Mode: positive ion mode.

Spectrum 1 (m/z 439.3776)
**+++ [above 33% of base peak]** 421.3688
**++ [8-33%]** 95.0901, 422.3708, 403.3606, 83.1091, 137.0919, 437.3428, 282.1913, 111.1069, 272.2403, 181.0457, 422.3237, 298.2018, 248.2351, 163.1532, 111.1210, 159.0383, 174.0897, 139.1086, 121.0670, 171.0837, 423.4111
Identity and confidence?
Losses from the precursor: H2O to 421.3688, 2 H2O to 403.3606. Elutes at 521 s.

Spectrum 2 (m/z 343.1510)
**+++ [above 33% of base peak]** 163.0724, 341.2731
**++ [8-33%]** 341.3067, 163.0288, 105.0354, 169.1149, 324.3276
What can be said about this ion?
Ion formula probably C20H23O5+. A better scan would help confirm this. Much of the strong signal is not assigned to this ion. Elutes at 522 s.

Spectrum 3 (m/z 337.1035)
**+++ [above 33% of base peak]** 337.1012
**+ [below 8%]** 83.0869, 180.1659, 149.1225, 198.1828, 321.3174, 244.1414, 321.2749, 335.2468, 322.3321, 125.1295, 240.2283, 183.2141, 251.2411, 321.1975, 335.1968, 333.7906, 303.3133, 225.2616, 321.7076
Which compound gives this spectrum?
Composition C18H18NaO5+; not identified further. Another ion of the same compound would help confirm this. Elutes at 523 s.

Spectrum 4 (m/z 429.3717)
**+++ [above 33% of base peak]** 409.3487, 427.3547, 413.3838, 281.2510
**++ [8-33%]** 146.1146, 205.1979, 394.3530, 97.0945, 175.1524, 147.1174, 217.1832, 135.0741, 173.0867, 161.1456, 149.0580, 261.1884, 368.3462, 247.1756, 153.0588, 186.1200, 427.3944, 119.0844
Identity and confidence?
By mass alone: 147.1174 C11H15+. Elutes at 523 s.

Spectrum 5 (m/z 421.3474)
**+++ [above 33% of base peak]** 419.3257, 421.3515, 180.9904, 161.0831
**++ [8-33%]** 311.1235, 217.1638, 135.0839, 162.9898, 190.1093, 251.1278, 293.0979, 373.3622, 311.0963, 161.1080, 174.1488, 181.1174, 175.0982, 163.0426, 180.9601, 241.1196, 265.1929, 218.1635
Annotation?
Ion formula probably C30H45O+. A better scan would help confirm this. Much of the strong signal is not assigned to this ion. Elutes at 525 s.

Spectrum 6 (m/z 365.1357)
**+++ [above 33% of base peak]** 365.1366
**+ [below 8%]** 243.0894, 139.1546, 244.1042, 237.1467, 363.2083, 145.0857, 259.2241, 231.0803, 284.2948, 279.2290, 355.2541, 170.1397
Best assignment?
Ion formula probably C20H22NaO5+. Another ion of the same compound would help confirm this. Elutes at 527 s.

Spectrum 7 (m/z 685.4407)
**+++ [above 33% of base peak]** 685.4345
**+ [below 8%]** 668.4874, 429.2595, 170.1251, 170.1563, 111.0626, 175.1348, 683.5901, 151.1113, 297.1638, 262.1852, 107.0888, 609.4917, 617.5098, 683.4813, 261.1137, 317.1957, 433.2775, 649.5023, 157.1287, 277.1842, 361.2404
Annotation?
Ion formula probably C42H63NaO4P+. Another ion of the same compound would help confirm this. Elutes at 527 s.

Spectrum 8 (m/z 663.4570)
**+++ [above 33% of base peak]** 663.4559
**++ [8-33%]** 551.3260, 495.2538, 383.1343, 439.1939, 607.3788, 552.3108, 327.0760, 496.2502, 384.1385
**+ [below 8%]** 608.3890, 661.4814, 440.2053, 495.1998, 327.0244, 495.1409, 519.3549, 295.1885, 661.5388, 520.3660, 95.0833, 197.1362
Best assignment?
Ion formula probably C42H64O4P+. A better scan would help confirm this. Elutes at 529 s.

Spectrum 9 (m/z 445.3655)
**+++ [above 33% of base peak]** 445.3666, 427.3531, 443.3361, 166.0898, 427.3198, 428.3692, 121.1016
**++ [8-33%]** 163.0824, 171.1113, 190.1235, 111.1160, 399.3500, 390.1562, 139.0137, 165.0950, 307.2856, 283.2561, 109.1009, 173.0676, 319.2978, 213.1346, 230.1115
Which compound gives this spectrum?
Ion formula probably C29H49O3+. Much of the strong signal is not assigned to this ion. Elutes at 531 s.

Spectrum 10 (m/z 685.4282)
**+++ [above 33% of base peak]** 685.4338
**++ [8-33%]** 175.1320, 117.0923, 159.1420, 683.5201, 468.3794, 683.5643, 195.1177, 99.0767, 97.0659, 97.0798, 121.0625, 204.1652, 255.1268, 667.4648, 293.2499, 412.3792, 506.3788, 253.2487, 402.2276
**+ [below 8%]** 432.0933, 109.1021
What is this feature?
Ion formula probably C42H63NaO4P+. Another ion of the same compound would help confirm this. Elutes at 531 s.

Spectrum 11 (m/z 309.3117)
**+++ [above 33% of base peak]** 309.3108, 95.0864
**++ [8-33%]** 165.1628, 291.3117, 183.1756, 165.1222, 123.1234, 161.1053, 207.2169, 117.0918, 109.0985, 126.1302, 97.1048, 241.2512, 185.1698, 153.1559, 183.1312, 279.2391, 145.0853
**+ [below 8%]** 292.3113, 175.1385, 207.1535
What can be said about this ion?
Losses from the precursor: C5H8 to 241.2512. By mass alone: 95.0864 C7H11+. Elutes at 535 s.

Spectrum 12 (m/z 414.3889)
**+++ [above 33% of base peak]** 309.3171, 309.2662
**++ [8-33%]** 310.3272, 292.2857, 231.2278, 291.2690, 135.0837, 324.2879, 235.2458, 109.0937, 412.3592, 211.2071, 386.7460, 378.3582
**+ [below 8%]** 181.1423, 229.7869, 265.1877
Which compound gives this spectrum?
Ion formula probably C25H52NO3+. A better scan would help confirm this. Elutes at 536 s.

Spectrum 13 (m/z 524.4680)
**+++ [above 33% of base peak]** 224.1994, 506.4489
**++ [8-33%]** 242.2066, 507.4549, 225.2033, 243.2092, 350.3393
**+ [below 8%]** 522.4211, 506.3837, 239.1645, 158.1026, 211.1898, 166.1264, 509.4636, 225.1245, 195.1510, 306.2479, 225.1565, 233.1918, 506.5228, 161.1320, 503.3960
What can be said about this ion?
Ion formula probably C32H62NO4+. Elutes at 537 s.
Peaks: 161.1320 = C12H17+; 224.1994 = C14H26NO+; 233.1918 = C16H25O+; 239.1645 = C14H23O3+; 243.2092 = C18H27+; 350.3393 = C23H44NO+

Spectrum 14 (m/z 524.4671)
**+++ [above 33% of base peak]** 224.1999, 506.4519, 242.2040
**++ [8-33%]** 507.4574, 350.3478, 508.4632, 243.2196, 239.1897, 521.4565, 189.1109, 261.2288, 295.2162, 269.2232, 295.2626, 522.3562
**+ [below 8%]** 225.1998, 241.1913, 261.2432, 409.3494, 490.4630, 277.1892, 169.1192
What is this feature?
Ion formula probably C32H62NO4+. Elutes at 538 s.
Peaks: 189.1109 = C9H17O4+; 224.1999 = C14H26NO+; 261.2432 = C15H33O3+; 295.2626 = C19H35O2+; 506.4519 = C32H60NO3+

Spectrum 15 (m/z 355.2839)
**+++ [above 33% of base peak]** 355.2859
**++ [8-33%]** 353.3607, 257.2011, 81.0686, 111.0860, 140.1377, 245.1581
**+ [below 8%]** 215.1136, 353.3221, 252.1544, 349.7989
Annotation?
Ion formula probably C21H39O4+. A better scan would help confirm this. Elutes at 540 s.

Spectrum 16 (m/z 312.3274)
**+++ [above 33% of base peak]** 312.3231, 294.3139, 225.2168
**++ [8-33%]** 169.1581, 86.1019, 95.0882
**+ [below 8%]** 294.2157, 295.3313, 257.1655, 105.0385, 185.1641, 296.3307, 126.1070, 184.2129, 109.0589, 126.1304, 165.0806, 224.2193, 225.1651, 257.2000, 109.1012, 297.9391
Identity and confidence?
Ion formula probably C20H42NO+. A better scan would help confirm this. Elutes at 540 s.

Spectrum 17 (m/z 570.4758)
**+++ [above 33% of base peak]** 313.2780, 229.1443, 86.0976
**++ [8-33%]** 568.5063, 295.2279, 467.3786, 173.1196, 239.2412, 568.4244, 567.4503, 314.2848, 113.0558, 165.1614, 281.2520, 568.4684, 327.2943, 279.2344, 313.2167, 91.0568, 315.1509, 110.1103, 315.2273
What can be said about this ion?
By mass alone: 86.0976 C5H12N+. Commonly read as 86.0976 (leucine or isoleucine immonium), though other structures fit. Elutes at 541 s.

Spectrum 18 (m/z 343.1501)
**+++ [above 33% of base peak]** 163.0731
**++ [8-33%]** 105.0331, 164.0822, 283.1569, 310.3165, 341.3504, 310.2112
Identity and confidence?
Composition C20H23O5+; not identified further. A better scan would help confirm this. Much of the strong signal is not assigned to this ion. Elutes at 542 s.

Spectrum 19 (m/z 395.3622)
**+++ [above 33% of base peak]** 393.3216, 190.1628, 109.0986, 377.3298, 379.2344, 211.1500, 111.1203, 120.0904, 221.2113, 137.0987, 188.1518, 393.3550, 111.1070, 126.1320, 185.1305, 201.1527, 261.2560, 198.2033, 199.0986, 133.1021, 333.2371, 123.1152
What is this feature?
Ion formula probably C29H47+. A better scan would help confirm this. Much of the strong signal is not assigned to this ion. Elutes at 543 s.

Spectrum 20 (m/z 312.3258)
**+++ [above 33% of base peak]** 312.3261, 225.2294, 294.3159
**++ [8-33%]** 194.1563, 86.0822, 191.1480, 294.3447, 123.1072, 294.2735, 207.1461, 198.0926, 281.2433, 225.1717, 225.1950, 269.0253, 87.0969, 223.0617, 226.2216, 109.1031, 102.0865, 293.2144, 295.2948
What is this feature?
Ion formula probably C20H42NO+. A better scan would help confirm this. Much of the strong signal is not assigned to this ion. Elutes at 544 s.

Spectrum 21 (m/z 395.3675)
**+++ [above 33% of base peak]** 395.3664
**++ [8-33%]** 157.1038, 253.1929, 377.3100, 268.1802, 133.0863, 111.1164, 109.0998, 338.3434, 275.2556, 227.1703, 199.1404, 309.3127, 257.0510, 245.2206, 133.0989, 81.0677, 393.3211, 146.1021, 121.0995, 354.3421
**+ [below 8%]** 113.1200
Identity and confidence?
Ion formula probably C29H47+. A better scan would help confirm this. Much of the strong signal is not assigned to this ion. Elutes at 544 s.

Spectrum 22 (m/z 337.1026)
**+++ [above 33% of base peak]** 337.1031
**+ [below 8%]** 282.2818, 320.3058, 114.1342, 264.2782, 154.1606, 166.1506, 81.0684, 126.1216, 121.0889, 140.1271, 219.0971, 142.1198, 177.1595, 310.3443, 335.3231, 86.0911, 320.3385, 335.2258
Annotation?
Ion formula probably C18H18NaO5+. Another ion of the same compound would help confirm this. Elutes at 545 s.

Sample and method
Sample origin: Homo sapiens
Mass spectrometer: maXis
Treatment: decomposition of donor body outdoors
Material: skin swab
Clinical group: deceased
Extract: 80% methanol
Method: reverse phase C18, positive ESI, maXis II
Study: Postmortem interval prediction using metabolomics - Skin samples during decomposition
